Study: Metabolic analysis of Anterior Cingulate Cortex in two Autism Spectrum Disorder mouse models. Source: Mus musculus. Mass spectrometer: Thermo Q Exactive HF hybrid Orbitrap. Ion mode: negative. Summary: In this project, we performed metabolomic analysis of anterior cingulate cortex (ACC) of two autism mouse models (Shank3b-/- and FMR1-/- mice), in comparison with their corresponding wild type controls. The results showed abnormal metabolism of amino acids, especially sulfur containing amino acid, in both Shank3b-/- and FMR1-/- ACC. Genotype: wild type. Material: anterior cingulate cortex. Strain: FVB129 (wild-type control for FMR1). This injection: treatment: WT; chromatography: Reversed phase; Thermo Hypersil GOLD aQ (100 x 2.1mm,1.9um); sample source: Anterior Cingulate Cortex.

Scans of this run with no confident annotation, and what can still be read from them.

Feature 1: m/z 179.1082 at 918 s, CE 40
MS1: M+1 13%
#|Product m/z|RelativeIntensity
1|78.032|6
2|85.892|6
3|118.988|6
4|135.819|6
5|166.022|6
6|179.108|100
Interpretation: Best ion formula, uncertain: C11H15O2-.

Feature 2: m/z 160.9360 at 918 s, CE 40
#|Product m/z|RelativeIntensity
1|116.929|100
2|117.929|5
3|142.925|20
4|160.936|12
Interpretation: Reads as inorganic or metal-containing ion. Estimated probability 0.80.

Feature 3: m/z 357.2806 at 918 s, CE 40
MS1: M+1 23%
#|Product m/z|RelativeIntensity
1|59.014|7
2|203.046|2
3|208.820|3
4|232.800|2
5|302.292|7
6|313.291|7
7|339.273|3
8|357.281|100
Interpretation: The ion is C24H37O2-.

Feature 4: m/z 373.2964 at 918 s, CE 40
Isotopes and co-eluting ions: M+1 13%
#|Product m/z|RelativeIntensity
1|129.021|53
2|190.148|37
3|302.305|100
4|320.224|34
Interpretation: Best ion formula, uncertain: C21H41O5-. Some main peaks are unassigned, so the spectrum may be mixed.

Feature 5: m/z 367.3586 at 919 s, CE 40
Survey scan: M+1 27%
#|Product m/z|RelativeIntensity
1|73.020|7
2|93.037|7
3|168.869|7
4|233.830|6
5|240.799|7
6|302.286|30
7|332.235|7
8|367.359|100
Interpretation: Best ion formula, uncertain: C24H47O2-. A better scan would help confirm this.

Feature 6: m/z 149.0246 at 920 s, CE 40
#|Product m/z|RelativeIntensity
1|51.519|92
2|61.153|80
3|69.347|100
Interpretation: Best ion formula, uncertain: C8H5O3-. A better scan would help confirm this.

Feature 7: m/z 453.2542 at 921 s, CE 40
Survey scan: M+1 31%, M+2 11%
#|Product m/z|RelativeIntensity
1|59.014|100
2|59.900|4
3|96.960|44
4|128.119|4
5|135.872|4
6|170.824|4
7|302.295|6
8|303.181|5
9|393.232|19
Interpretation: Neutral losses: C2H4O2 to 393.232. Formula candidates: C21H41O8S- (score 0.20, explains 68%). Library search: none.

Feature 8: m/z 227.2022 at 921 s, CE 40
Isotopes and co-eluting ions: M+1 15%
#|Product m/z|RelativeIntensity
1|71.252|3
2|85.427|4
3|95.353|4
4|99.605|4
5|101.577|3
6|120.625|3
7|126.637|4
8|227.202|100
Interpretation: The ion is C14H27O2-. A better scan would help confirm this.

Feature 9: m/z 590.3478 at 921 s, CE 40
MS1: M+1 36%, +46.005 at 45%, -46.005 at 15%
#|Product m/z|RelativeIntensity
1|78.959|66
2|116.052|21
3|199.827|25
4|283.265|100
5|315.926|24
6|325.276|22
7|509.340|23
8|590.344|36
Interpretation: Best ion formula, uncertain: C27H54NNaO9P-. Another ion of the same compound would help confirm this. Estimated probability 0.58.
Peak assignments: 78.959: O3P- | 116.052: C8H6N- | 283.265: C18H35O2- | 325.276: C20H37O3- | 590.344: C27H54NNaO9P- precursor

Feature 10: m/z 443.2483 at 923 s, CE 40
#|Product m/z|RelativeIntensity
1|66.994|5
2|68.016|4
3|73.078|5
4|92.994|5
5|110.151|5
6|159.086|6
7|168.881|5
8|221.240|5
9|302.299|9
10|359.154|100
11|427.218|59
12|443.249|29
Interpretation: Formula candidates: C23H39O6S- (score 0.69, explains 54%); C26H36ClN2O2- (score 0.09, explains 46%). If right, neutral C23H40O6S, [M-H]-. Assuming C23H39O6S-: main product ions: 427.218 C22H35O6S-, 359.154 C17H27O6S-. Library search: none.

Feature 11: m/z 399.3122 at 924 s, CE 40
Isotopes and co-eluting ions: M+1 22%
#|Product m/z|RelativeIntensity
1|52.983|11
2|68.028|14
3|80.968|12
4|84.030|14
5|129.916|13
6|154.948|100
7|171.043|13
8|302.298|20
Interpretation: Best ion formula, uncertain: C23H43O5-. Some main peaks are unassigned, so the spectrum may be mixed.

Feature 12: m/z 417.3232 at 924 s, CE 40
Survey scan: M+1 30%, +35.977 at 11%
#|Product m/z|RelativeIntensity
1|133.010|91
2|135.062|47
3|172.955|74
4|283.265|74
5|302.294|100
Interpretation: Best ion formula, uncertain: C23H45O6-. A better scan would help confirm this. Some main peaks are unassigned, so the spectrum may be mixed.

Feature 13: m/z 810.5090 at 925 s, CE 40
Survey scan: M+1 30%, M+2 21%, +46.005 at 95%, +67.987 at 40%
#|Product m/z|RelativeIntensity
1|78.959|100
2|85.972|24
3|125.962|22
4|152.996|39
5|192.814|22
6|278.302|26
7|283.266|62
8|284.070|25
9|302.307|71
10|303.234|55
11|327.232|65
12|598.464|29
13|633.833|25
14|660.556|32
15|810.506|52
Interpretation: Likely the lipid PE 42:10 (C47H74NO8P, [M-H]-). A better scan would help confirm this. Estimated probability 0.77.
Peak assignments: 78.959: O3P- | 152.996: C3H6O5P- | 283.266: C18H35O2- | 284.070: C12H15NO5P- | 302.307: C18H40NO2- | 303.234: C20H31O2- | 327.232: C15H36O5P- | 810.506: C47H73NO8P- precursor

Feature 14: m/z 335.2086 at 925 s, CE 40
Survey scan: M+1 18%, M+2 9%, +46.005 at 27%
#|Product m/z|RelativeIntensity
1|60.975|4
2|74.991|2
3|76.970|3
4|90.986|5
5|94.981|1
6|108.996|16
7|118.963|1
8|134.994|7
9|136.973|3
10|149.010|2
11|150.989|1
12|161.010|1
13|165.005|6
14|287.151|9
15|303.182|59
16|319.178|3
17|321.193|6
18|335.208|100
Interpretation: Neutral losses: CH4O to 303.182. Formula candidates: C16H31O7- (score 0.87, explains 63%). If right, neutral C16H32O7, [M-H]-. Assuming C16H31O7-: main product ions: 321.193 C15H29O7-, 319.178 C15H27O7-, 303.182 C15H27O6-, 287.151 C14H23O6-, 165.005 C4H5O7-, 149.010 C4H5O6-, 136.973 C2HO7-, 134.994 C3H3O6-. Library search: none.

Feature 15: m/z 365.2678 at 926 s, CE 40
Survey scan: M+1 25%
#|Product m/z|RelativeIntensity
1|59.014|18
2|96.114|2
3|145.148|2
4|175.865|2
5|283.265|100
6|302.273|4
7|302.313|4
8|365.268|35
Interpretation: Formula candidates: C20H36F3O2- (score 0.16, explains 63%). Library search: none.
